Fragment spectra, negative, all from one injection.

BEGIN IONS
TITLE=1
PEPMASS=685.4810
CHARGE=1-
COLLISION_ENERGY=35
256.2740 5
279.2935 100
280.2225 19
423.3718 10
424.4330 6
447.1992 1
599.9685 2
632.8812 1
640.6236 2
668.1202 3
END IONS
Ion formula C38H70O8P-; adduct and structure open. This scan alone may not settle the call. Much of the strong signal is not assigned to this ion. It comes off at 91.0 min.

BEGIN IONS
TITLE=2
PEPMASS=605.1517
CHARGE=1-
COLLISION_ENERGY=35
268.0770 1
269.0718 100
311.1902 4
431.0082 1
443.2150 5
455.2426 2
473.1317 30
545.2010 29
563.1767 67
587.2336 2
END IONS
Best ion formula, uncertain: C28H29O15-. Much of the strong signal is not assigned to this ion. It comes off at 92.3 min.

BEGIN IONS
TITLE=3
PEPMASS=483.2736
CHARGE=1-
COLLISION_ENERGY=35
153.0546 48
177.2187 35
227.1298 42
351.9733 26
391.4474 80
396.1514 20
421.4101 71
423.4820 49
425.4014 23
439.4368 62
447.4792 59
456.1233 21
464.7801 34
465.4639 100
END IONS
Ion formula C22H44O9P-; adduct and structure open. This scan alone may not settle the call. Much of the strong signal is not assigned to this ion. It comes off at 90.8 min.

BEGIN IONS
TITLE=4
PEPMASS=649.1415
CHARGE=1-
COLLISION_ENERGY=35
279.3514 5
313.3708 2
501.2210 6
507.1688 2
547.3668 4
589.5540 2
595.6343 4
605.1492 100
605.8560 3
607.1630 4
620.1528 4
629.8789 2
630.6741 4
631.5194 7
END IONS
Tentative formulas, best first: C29H29O17- (26% of fragment height). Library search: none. It comes off at 93.3 min.

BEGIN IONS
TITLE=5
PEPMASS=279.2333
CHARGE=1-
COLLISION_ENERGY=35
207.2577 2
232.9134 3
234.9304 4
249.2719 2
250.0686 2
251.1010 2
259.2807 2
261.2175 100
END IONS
Best ion formula, uncertain: C18H31O2-. Much of the strong signal is not assigned to this ion. It comes off at 93.0 min.

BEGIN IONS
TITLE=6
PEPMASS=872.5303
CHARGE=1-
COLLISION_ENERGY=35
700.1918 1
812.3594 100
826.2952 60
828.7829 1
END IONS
Ion formula C45H79NO13P-; adduct and structure open. This scan alone may not settle the call. Much of the strong signal is not assigned to this ion. It comes off at 93.6 min.

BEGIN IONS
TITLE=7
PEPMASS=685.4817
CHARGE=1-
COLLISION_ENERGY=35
227.2876 6
256.3016 9
279.1736 100 C13H28O4P-
280.3057 28
423.4786 11
424.4111 4
447.4804 2
458.3030 1
640.3433 2
667.2241 5
668.3632 1
669.1647 2
END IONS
Tentatively the lipid PA 35:2 (C38H71O8P, [M-H]-). This scan alone may not settle the call. It comes off at 91.6 min.

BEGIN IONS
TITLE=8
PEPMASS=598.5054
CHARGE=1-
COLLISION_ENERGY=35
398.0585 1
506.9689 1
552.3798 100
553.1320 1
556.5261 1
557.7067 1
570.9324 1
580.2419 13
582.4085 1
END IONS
Best ion formula, uncertain: C35H68NO6-. This scan alone may not settle the call. Much of the strong signal is not assigned to this ion. It comes off at 91.0 min.

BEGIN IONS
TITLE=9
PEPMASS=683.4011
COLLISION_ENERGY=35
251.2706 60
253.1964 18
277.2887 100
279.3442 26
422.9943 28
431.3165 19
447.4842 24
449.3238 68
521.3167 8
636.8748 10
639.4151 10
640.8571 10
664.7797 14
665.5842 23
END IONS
Best ion formula, uncertain: C36H59O12-. It comes off at 90.9 min.

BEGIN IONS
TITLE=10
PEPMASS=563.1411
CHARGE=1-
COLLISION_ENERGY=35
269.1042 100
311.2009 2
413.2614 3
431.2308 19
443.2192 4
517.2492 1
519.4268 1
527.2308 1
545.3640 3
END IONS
Tentative formulas, best first: C26H27O14- (47% of fragment height). The first would be C26H28O14 as [M-H]-. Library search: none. It comes off at 91.2 min.

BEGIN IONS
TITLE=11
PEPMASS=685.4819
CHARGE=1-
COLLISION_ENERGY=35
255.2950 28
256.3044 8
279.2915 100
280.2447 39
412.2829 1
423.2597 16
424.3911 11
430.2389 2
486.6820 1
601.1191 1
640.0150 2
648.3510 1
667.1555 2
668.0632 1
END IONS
Best ion formula, uncertain: C38H70O8P-. This scan alone may not settle the call. Much of the strong signal is not assigned to this ion. It comes off at 92.8 min.

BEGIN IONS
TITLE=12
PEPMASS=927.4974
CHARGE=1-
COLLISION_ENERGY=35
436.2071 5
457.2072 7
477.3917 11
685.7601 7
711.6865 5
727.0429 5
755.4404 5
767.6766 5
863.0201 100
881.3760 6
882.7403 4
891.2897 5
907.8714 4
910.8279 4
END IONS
Best ion formula, uncertain: C47H75O18-. This scan alone may not settle the call. Much of the strong signal is not assigned to this ion. It comes off at 92.5 min.

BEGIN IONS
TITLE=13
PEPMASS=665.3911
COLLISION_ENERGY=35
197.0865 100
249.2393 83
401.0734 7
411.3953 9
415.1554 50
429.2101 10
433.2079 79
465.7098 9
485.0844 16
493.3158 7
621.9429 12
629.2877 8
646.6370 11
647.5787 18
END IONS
Best ion formula, uncertain: C36H57O11-. Much of the strong signal is not assigned to this ion. It comes off at 92.5 min.

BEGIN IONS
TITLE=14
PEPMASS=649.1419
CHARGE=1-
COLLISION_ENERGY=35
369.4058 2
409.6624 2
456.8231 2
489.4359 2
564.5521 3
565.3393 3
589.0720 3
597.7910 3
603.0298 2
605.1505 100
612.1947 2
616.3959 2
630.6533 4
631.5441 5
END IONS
Losses from the precursor: CO2 to 605.1505. Tentative formulas, best first: C29H29O17- (26% of fragment height). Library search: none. It comes off at 90.4 min.

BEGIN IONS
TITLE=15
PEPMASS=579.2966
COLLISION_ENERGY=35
237.2948 2
285.0588 4
343.0618 4
415.2458 5
433.2615 100 C25H37O6-
493.1164 4
495.0167 6
499.6939 5
511.3062 3
517.3277 3
533.2635 3
534.8367 7
535.6700 3
561.3282 12
END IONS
Best ion formula, uncertain: C34H43O8-. It comes off at 90.8 min.

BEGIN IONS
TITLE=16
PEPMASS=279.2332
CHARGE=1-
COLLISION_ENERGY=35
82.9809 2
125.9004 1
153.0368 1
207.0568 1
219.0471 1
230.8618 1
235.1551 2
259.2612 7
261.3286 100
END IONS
Best ion formula, uncertain: C18H31O2-. This scan alone may not settle the call. Much of the strong signal is not assigned to this ion. It comes off at 92.6 min.

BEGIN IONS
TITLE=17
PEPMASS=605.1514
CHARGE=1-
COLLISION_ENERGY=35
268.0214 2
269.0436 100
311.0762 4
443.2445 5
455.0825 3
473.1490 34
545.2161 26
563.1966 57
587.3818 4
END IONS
Ion formula C28H29O15-; adduct and structure open. This scan alone may not settle the call. It comes off at 93.8 min.

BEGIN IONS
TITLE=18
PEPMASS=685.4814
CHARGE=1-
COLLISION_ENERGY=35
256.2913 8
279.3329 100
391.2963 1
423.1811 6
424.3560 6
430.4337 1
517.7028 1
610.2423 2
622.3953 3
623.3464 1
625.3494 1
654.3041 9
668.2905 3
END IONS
Best ion formula, uncertain: C38H70O8P-. This scan alone may not settle the call. Much of the strong signal is not assigned to this ion. It comes off at 93.3 min.

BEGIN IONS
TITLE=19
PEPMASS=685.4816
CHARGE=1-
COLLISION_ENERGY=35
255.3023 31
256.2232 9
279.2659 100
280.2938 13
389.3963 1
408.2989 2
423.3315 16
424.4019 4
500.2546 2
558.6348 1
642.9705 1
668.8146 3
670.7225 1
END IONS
Best ion formula, uncertain: C38H70O8P-. This scan alone may not settle the call. Much of the strong signal is not assigned to this ion. It comes off at 90.4 min.

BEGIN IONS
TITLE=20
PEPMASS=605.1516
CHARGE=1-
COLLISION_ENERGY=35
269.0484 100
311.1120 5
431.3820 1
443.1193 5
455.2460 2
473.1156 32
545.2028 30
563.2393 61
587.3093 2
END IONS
Best ion formula, uncertain: C28H29O15-. Much of the strong signal is not assigned to this ion. It comes off at 93.3 min.

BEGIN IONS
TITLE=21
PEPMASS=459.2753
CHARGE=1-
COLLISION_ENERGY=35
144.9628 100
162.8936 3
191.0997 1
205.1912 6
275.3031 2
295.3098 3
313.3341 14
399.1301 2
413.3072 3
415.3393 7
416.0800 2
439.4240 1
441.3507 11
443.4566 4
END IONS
Best ion formula, uncertain: C27H39O6-. This scan alone may not settle the call. Much of the strong signal is not assigned to this ion. It comes off at 90.6 min.

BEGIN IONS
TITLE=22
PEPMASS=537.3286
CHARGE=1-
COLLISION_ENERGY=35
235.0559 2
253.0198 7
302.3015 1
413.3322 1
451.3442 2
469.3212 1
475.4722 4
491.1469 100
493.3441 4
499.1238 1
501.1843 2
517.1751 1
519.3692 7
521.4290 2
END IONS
Best ion formula, uncertain: C26H49O11-. This scan alone may not settle the call. Much of the strong signal is not assigned to this ion. It comes off at 90.3 min.

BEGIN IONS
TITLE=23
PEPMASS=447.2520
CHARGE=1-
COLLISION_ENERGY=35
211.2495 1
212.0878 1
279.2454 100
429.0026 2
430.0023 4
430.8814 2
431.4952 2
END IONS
Tentative formulas, best first: C22H40O7P- (54% of fragment height). The first would be C22H41O7P as [M-H]-. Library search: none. It comes off at 93.1 min.

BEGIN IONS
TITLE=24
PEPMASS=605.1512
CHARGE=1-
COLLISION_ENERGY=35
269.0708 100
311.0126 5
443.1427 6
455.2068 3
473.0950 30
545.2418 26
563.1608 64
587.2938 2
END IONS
Ion formula C28H29O15-; adduct and structure open. This scan alone may not settle the call. Much of the strong signal is not assigned to this ion. It comes off at 91.9 min.

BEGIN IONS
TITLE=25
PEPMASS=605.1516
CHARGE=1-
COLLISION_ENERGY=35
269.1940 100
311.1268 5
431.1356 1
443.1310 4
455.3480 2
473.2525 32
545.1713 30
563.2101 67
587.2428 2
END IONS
Ion formula C28H29O15-; adduct and structure open. This scan alone may not settle the call. Much of the strong signal is not assigned to this ion. It comes off at 90.4 min.

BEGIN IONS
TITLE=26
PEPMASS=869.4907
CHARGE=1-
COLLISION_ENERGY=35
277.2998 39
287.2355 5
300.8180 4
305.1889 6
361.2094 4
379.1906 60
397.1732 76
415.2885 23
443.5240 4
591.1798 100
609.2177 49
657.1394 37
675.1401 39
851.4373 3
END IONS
Best ion formula, uncertain: C45H73O16-. Another ion of the same compound would help confirm this. Much of the strong signal is not assigned to this ion. It comes off at 91.8 min.

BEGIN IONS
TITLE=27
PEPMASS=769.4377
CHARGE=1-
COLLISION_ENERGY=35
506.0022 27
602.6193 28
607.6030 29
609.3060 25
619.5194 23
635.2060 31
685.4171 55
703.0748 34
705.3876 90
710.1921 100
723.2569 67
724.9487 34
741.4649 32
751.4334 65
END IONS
Best ion formula, uncertain: C40H65O14-. Much of the strong signal is not assigned to this ion. It comes off at 92.1 min.

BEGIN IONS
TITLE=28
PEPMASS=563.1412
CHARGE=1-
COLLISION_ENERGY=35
224.9891 1
269.0968 100 C20H13O-
311.1009 3
371.0566 1
413.2213 3
431.0885 20
443.2421 4
461.6987 2
519.0551 2
542.8333 2
545.4377 2
END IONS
Ion formula C26H27O14-; adduct and structure open. This scan alone may not settle the call. It comes off at 93.5 min.
Possible structures for C26H28O14 [M-H]- (probability): Apiin, O=c1cc(-c2ccc(O)cc2)oc2cc(OC3OC(CO)C(O)C(O)C3OC3OCC(O)(CO)C3O)cc(O)c12 (0.05); O=c1cc(-c2ccc(O)cc2)oc2cc(OC3OC(CO)C(OC4OCC(O)(CO)C4O)C(O)C3O)cc(O)c12 (0.03); O=c1cc(-c2ccc(O)cc2)oc2cc(OC3OC(CO)C(O)C(O)C3OC3OCC(O)C(O)C3O)cc(O)c12 (0.03); not listed (0.89)

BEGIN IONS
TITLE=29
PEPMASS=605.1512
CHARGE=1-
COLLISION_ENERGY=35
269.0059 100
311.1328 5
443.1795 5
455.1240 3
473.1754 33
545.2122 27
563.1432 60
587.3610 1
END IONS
Ion formula C28H29O15-; adduct and structure open. This scan alone may not settle the call. Much of the strong signal is not assigned to this ion. It comes off at 91.0 min.

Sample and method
Listed for the study as a whole: Petroselinum crispum, blank sample
Instrument: LTQ-FT (Thermo Fisher Scientific)
Sample: treatment: greenhouse grown, 34S labeled; cultivar: Paramount; tissue: shoot; organism: Petroselinum crispum
Study: LC-MS analysis of parsley
Repository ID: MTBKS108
